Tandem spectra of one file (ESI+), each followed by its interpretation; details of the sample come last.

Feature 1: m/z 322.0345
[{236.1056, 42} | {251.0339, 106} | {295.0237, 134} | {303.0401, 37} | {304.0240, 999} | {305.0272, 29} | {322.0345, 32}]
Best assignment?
Precursor loses H2O to 304.0240, HCN to 295.0237. Tentative formulas, best first: C12H13NNaO6S+, score 0.13; C9H12N3O8S+, score 0.11. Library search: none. It comes off at 4794 s.

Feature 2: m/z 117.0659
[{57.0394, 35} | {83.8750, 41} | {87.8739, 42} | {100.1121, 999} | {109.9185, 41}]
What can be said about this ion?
C4H9N2O2+; most likely C4H8N2O2 as [M+H]+. No structure assigned. Much of the strong signal is not assigned to this ion. It comes off at 4736 s.

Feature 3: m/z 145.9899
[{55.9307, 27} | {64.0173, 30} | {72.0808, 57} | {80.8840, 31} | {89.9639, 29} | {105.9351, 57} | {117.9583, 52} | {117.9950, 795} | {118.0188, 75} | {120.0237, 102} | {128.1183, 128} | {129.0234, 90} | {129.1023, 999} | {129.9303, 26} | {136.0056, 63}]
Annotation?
Precursor loses CO to 117.9950. No confident formula. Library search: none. It comes off at 4788 s.

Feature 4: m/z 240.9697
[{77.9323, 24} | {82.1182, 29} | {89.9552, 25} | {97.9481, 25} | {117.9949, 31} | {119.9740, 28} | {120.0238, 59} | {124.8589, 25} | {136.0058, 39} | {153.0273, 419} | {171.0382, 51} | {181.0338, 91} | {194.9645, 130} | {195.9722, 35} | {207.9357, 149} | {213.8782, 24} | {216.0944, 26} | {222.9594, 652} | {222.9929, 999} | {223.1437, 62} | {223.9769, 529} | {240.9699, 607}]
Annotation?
Likely inorganic or metal-containing ion. It comes off at 4722 s.

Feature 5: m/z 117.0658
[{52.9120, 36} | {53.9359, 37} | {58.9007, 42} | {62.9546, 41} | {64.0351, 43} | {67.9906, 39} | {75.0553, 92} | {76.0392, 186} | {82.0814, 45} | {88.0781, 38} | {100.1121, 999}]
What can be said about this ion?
The ion is C4H9N2O2+. Much of the strong signal is not assigned to this ion. It comes off at 4799 s.

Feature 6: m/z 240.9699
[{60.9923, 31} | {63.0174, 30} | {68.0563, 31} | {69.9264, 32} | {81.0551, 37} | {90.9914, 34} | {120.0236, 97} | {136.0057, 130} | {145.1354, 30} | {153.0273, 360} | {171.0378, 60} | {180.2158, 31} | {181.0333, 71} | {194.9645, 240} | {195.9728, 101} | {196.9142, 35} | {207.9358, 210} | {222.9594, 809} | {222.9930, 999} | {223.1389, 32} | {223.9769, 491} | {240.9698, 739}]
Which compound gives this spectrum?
Likely inorganic or metal-containing ion. It comes off at 4783 s.

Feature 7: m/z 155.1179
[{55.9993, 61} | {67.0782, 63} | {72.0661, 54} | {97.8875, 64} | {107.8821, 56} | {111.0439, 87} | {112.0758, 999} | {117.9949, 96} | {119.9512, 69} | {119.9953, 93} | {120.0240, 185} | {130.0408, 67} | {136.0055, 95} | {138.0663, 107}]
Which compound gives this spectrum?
C8H15N2O+; most likely C8H14N2O as [M+H]+. No structure assigned. It comes off at 4782 s.
Annotated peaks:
- m/z 112.0758 C6H10NO+ loss of C2H5N
Structure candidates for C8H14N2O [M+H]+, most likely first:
- Loline, CNC1C2CN3CCC(O2)C13 (0.14)
- none of these (0.86)

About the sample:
Source given for the study: environmental samples
Mass spectrometer: LTQ Orbitrap Velos Pro
Material: stream water
Setting: East Elk stream
Health: hydraulic fracturing unimpacted
Time: day 7
Treatment: DBNPA biocide
Microcosm type: biotic
Study: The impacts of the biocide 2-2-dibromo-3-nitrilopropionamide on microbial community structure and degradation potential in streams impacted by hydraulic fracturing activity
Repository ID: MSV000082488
